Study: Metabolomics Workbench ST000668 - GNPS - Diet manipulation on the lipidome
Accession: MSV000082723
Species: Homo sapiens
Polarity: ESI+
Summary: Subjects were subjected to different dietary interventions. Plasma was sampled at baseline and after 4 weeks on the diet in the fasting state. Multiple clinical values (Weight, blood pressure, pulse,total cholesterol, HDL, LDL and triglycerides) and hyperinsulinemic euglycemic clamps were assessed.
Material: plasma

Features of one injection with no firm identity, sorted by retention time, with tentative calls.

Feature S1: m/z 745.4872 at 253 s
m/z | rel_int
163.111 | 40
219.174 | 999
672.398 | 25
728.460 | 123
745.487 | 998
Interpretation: Tentatively CC(C)(C)c1cc(Cn2c(=O)n(Cc3cc(C(C)(C)C)c(O)c(C(C)(C)C)c3)c(=O)n(Cc3cc(C(C)(C)C)c(O)c(C(C)(C)C)c3)c2=O)ccc1O (C44H61N3O6, [M+NH4]+). Class: Benzene and substituted derivatives.
Possible structures for C44H61N3O6 [M+NH4]+ (probability): CC(C)(C)c1cc(Cn2c(=O)n(Cc3cc(C(C)(C)C)c(O)c(C(C)(C)C)c3)c(=O)n(Cc3cc(C(C)(C)C)c(O)c(C(C)(C)C)c3)c2=O)ccc1O 67% | not listed 33%
Peak assignments: m/z 745.487 C44H65N4O6+ precursor | m/z 728.460 C44H62N3O6+ (loss of NH3) | m/z 219.174 C15H23O+

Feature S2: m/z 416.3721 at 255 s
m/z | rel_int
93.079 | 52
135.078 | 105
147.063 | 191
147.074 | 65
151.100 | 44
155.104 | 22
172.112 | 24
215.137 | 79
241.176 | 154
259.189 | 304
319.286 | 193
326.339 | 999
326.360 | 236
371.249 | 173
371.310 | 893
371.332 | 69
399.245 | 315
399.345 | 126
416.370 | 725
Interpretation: Ion formula probably C24H50NO4+.

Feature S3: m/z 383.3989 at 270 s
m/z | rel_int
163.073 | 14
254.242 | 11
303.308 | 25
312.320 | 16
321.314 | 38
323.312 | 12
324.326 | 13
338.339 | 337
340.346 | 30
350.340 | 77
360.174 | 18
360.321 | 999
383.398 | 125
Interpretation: Ion formula probably C24H51N2O+. A better scan would help confirm this. Much of the strong signal is not assigned to this ion.

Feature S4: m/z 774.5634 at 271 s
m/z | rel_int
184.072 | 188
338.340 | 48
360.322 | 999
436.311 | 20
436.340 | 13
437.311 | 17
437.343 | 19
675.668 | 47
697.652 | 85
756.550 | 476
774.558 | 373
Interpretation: Tentatively the lipid PC 34:2;O (C42H80NO9P, [M+H]+). A better scan would help confirm this.
Peak assignments: m/z 774.558 C42H81NO9P+ precursor | m/z 756.550 C42H79NO8P+ (loss of H2O) | m/z 338.340 C22H44NO+ | m/z 184.072 C5H15NO4P+

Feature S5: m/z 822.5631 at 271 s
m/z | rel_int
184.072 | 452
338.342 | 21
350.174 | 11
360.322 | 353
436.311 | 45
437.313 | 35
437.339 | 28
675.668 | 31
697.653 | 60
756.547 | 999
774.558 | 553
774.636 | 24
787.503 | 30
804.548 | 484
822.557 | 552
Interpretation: Likely the lipid PC 38:6;O (C46H80NO9P, [M+H]+).
Peak assignments: m/z 822.557 C46H81NO9P+ precursor | m/z 804.548 C46H79NO8P+ (loss of H2O) | m/z 756.547 C42H79NO8P+ (loss of C4H2O) | m/z 184.072 C5H15NO4P+

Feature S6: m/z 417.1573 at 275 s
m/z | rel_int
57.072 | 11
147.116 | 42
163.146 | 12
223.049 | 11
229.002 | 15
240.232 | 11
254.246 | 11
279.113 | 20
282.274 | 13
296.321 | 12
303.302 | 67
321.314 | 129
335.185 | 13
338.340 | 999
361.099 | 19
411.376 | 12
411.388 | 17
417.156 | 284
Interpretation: Composition C19H31O6P2+; not identified further. A better scan would help confirm this. Much of the strong signal is not assigned to this ion.

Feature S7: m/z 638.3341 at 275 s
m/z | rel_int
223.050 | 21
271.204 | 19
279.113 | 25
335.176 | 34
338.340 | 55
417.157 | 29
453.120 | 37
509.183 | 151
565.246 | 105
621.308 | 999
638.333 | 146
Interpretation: Ion formula probably C33H54NO7P2+.
Possible structures for C33H50O7P2 [M+NH4]+ (probability): CC(C)(C)c1ccc(OP2OCC3(CO2)COP(=O)(Oc2ccc(C(C)(C)C)cc2C(C)(C)C)OC3)c(C(C)(C)C)c1 39% | not listed 61%
Peak assignments: m/z 638.333 C33H54NO7P2+ precursor | m/z 621.308 C33H51O7P2+ (loss of NH3) | m/z 565.246 C29H43O7P2+ (loss of C4H11N) | m/z 509.183 C25H35O7P2+ | m/z 338.340 C22H44NO+

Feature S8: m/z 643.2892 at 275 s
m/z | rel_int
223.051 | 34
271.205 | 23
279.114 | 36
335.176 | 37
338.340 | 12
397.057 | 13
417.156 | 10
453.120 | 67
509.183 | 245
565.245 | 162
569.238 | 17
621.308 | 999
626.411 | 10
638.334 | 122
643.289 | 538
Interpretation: C33H50NaO7P2+; most likely C33H50O7P2 as [M+Na]+. No structure assigned. Much of the strong signal is not assigned to this ion.

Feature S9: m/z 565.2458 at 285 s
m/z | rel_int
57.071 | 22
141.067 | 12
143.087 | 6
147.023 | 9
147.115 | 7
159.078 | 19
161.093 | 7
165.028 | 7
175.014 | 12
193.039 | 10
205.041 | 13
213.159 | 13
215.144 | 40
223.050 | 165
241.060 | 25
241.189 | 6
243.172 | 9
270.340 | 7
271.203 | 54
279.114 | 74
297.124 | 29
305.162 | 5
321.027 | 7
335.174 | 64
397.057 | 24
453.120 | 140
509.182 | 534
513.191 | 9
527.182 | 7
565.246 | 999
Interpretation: Ion formula probably C29H43O7P2+.
Peak assignments: m/z 565.246 C29H43O7P2+ precursor | m/z 509.182 C25H35O7P2+ (loss of C4H8) | m/z 453.120 C21H27O7P2+ | m/z 397.057 C17H19O7P2+ | m/z 335.174 C12H33O6P2+ | m/z 297.124 C15H22O4P+ | m/z 271.203 C19H27O+ | m/z 223.050 C11H12O3P+ | m/z 215.144 C15H19O+

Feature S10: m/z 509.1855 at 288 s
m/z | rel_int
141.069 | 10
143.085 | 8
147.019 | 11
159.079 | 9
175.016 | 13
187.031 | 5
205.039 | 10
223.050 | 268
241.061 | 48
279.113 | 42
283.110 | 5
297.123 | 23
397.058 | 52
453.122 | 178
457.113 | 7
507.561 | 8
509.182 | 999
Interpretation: Likely metal adduct ion.

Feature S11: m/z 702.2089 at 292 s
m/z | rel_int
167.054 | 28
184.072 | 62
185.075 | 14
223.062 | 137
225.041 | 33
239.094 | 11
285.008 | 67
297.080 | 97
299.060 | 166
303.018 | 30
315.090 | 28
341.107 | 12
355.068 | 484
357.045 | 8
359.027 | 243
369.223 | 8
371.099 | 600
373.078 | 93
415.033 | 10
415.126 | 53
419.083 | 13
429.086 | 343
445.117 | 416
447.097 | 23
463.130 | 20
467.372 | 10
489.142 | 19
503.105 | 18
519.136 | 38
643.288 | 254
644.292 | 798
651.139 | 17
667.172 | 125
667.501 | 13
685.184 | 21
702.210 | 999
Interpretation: Likely siloxane background ion.

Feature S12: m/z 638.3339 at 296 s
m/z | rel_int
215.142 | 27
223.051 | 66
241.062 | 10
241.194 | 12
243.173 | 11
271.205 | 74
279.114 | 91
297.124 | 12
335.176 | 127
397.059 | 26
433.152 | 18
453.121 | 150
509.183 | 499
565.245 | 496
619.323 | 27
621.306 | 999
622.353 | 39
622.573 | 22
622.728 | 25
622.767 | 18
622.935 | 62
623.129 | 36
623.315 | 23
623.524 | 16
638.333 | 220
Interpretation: Ion formula probably C33H54NO7P2+.
Possible structures for C33H50O7P2 [M+NH4]+ (probability): CC(C)(C)c1ccc(OP2OCC3(CO2)COP(=O)(Oc2ccc(C(C)(C)C)cc2C(C)(C)C)OC3)c(C(C)(C)C)c1 39% | not listed 61%
Peak assignments: m/z 638.333 C33H54NO7P2+ precursor | m/z 621.306 C33H51O7P2+ (loss of NH3) | m/z 565.245 C29H43O7P2+ (loss of C4H11N) | m/z 509.183 C25H35O7P2+ | m/z 453.121 C21H27O7P2+ | m/z 279.114 C15H20O3P+ | m/z 271.205 C19H27O+ | m/z 223.051 C11H12O3P+

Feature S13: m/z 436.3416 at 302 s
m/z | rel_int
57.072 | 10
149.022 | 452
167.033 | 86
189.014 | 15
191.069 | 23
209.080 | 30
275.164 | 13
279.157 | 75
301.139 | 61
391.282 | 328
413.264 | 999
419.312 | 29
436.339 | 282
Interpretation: Composition C26H46NO4+; not identified further. A better scan would help confirm this.

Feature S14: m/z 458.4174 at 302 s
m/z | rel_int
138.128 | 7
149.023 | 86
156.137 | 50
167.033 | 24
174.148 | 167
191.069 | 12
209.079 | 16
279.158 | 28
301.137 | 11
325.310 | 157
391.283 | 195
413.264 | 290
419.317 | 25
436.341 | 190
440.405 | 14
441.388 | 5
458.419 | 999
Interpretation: Ion formula probably C27H56NO4+.

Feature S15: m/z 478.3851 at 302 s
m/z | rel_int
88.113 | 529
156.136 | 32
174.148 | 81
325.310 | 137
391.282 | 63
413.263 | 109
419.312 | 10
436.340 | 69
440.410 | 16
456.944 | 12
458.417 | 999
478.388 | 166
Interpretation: Ion formula probably C29H52NO4+. A better scan would help confirm this. Much of the strong signal is not assigned to this ion.

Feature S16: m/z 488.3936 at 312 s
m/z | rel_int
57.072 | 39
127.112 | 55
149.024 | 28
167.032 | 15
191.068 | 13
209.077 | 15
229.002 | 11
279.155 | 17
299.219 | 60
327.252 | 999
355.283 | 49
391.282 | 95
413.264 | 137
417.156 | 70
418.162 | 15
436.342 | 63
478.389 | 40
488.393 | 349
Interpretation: Ion formula probably C27H54NO6+.
Peak assignments: m/z 488.393 C27H54NO6+ precursor | m/z 436.342 C26H46NO4+ (loss of CH8O2) | m/z 355.283 C21H39O4+ | m/z 327.252 C19H35O4+ | m/z 299.219 C17H31O4+ | m/z 127.112 C8H15O+
